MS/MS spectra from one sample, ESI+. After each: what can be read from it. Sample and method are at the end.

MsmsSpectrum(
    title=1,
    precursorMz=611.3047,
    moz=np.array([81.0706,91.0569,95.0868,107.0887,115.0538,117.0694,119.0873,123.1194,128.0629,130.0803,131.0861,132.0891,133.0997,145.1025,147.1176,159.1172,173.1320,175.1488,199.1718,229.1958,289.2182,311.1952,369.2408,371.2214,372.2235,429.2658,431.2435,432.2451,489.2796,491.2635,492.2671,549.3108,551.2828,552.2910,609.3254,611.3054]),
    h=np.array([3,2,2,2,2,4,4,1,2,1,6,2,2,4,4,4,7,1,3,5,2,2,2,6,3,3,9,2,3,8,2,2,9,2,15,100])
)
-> Precursor loses C6H12O6 to 431.2435. By mass alone: 159.1172 C12H15+, 147.1176 C11H15+, 145.1025 C11H13+, 131.0861 C10H11+, 95.0868 C7H11+, 81.0706 C6H9+. RT 270 s.

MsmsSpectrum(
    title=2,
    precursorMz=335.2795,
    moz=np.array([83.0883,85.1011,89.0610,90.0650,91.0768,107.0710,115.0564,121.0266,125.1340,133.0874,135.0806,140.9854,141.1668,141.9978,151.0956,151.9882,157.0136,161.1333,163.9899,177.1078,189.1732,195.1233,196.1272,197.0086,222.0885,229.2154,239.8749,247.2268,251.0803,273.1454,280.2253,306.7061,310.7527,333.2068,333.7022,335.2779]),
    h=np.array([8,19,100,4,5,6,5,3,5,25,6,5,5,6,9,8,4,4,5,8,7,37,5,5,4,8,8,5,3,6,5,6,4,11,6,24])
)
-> C18H39O5+; most likely C18H38O5 as [M+H]+. No structure assigned. A better scan would help confirm this. RT 272 s.
Chance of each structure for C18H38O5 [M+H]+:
21% 2-[2-[2-(2-decoxyethoxy)ethoxy]ethoxy]ethanol, CCCCCCCCCCOCCOCCOCCOCCO
6% 2-[2-[2-[2-(3-methylnonoxy)ethoxy]ethoxy]ethoxy]ethanol, CCCCCCC(C)CCOCCOCCOCCOCCO
3% 2-[2-[2-[2-(2-methylnonoxy)ethoxy]ethoxy]ethoxy]ethanol, CCCCCCCC(C)COCCOCCOCCOCCO
3% 2-[2-[2-[2-(3-ethyloctoxy)ethoxy]ethoxy]ethoxy]ethanol, CCCCCC(CC)CCOCCOCCOCCOCCO
3% 2-[2-[2-[2-(6-methylnonoxy)ethoxy]ethoxy]ethoxy]ethanol, CCCC(C)CCCCCOCCOCCOCCOCCO
64% not listed
Peak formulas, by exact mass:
m/z 335.2779 C18H39O5+ precursor
m/z 247.2268 C14H31O3+ (C4H8O2 lost)
m/z 195.1233 C8H19O5+
m/z 135.0806 C9H11O+
m/z 125.1340 C9H17+
m/z 107.0710 C4H11O3+
m/z 85.1011 C6H13+

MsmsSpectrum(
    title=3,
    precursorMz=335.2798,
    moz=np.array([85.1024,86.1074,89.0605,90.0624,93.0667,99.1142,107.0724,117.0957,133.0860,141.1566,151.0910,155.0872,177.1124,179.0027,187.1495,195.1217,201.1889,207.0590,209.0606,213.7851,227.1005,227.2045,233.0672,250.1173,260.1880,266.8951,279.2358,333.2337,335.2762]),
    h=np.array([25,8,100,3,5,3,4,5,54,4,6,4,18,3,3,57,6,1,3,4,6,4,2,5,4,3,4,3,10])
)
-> C18H39O5+; most likely C18H38O5 as [M+H]+. No structure assigned. A better scan would help confirm this. RT 270 s.
Chance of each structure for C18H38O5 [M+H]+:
21% 2-[2-[2-(2-decoxyethoxy)ethoxy]ethoxy]ethanol, CCCCCCCCCCOCCOCCOCCOCCO
6% 2-[2-[2-[2-(3-methylnonoxy)ethoxy]ethoxy]ethoxy]ethanol, CCCCCCC(C)CCOCCOCCOCCOCCO
3% 2-[2-[2-[2-(2-methylnonoxy)ethoxy]ethoxy]ethoxy]ethanol, CCCCCCCC(C)COCCOCCOCCOCCO
3% 2-[2-[2-[2-(3-ethyloctoxy)ethoxy]ethoxy]ethoxy]ethanol, CCCCCC(CC)CCOCCOCCOCCOCCO
3% 2-[2-[2-[2-(6-methylnonoxy)ethoxy]ethoxy]ethoxy]ethanol, CCCC(C)CCCCCOCCOCCOCCOCCO
64% not listed
Peak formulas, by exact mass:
m/z 85.1024 C6H13+

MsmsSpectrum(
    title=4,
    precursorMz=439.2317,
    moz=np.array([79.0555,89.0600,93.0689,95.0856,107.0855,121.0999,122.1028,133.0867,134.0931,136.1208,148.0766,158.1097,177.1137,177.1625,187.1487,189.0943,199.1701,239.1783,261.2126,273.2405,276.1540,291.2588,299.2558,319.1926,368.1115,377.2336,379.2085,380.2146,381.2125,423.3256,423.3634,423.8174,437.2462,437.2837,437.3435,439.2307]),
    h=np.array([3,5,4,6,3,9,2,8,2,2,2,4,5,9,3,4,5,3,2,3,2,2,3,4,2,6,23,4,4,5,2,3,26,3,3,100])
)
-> C21H36NaO8+; most likely C21H36O8 as [M+Na]+. No structure assigned. RT 271 s.

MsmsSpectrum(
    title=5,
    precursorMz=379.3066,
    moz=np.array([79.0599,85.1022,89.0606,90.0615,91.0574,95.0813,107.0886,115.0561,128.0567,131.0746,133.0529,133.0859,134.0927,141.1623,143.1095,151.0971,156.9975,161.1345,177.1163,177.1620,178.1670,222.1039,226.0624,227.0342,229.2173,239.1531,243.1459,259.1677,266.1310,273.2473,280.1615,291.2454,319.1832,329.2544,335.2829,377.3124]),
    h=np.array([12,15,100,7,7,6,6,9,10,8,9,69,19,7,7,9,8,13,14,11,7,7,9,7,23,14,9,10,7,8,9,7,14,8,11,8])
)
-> C20H43O6+; most likely C20H42O6 as [M+H]+. No structure assigned. A better scan would help confirm this. RT 271 s.
Chance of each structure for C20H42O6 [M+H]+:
26% 2-[2-[2-[2-(2-decoxyethoxy)ethoxy]ethoxy]ethoxy]ethanol, CCCCCCCCCCOCCOCCOCCOCCOCCO
8% CC(C)CCCCCCCOCCOCCOCCOCCOCCO
6% CCCCCCC(C)CCOCCOCCOCCOCCOCCO
4% CCCCCCCC(C)COCCOCCOCCOCCOCCO
56% not listed
Peak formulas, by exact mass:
m/z 229.2173 C14H29O2+
m/z 151.0971 C6H15O4+
m/z 133.0859 C6H13O3+
m/z 89.0606 C4H9O2+
m/z 85.1022 C6H13+

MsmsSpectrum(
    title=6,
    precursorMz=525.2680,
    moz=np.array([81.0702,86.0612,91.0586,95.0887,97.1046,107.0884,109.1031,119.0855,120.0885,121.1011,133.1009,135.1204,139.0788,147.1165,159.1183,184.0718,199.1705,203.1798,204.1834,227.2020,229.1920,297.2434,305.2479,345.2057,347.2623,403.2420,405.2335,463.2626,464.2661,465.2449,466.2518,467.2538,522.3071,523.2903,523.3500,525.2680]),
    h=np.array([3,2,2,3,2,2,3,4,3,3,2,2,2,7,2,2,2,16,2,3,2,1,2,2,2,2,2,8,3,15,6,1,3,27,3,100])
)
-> Ion formula C25H42NaO10+; adduct and structure open. This ion alone may not settle the call. RT 273 s.

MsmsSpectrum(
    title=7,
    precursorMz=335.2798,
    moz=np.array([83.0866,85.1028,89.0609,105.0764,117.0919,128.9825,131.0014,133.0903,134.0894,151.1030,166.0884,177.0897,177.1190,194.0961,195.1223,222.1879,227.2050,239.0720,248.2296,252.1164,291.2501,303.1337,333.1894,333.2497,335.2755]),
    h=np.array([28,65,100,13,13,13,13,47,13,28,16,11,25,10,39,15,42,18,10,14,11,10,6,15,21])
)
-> C18H39O5+; most likely C18H38O5 as [M+H]+. No structure assigned. Some main peaks are unassigned, so the spectrum may be mixed. RT 273 s.

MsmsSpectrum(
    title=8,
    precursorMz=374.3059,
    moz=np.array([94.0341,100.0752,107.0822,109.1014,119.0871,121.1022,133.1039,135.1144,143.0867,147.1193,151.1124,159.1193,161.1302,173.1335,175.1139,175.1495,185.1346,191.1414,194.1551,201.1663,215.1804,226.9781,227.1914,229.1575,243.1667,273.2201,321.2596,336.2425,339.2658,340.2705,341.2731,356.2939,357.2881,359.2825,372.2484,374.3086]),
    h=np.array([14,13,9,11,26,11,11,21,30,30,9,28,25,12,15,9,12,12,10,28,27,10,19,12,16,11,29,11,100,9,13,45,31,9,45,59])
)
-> Ion formula probably C24H40NO2+. RT 273 s.

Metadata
Organism or sample type: Homo sapiens
MS platform: maXis
Preparation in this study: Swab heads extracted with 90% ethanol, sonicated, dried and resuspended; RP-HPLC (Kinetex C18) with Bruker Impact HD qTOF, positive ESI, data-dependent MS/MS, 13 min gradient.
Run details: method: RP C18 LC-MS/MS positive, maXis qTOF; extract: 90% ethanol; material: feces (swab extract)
Project: AMG 500 antibiotics 09222016
